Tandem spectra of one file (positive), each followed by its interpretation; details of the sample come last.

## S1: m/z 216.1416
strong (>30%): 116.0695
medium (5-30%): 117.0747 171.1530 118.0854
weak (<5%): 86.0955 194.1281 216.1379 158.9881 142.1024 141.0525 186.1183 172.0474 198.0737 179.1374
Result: C10H19N2O3+; most likely C10H18N2O3 as [M+H]+. No structure assigned. Class: Carboxylic acids and derivatives. The selected precursor is its M+1 isotope peak. RT 45 s.

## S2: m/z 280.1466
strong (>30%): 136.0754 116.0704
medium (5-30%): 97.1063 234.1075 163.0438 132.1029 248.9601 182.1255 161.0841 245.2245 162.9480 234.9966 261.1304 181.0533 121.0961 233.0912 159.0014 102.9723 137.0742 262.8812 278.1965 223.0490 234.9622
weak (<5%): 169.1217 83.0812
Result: By mass alone: 121.0961 C4H13N2O2+. RT 79 s.

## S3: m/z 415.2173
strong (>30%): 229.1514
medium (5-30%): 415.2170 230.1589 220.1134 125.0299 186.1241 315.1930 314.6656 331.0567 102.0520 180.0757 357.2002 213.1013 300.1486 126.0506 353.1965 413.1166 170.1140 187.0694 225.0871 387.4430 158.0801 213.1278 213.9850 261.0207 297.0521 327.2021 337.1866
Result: No annotation. RT 134 s.

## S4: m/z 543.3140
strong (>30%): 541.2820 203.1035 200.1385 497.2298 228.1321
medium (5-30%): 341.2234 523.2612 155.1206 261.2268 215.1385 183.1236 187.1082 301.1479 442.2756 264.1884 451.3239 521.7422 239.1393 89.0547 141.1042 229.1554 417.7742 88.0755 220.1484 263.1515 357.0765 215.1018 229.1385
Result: By mass alone: 88.0755 C4H10NO+. RT 163 s.

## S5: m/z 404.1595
strong (>30%): 259.0875 [C17H11N2O+ (loss of C6H11NO3)] 404.1613 [C23H22N3O4+ precursor] 277.0979 [C17H13N2O2+ (loss of C6H9NO2)]
medium (5-30%): 260.0896 305.0914 [C18H13N2O3+ (loss of C5H9NO)] 248.1811 278.1026 133.9736 320.7666 382.0042 233.1396 240.2286 172.0396 [C10H6NO2+] 231.0929 402.2979 368.9858 385.2516 130.0508 177.1631 203.1365 209.1348 233.0713 [C15H9N2O+ (loss of C8H13NO3)] 287.0774
weak (<5%): 237.1650 261.0889 134.0114 185.0889 245.2266
Result: C23H22N3O4+; most likely C23H21N3O4 as [M+H]+. No structure assigned. RT 282 s.

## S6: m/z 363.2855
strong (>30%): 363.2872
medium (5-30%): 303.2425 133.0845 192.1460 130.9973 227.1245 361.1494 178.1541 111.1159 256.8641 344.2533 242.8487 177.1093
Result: Ion formula C21H40NaO3+; adduct and structure open. Another ion of the same compound would help confirm this. RT 399 s.

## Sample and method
Species: Homo sapiens
Mass spectrometer: maXis
Study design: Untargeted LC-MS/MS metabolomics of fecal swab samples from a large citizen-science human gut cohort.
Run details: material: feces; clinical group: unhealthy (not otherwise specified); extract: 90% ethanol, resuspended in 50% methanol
Study: AmericanGut3K dataset
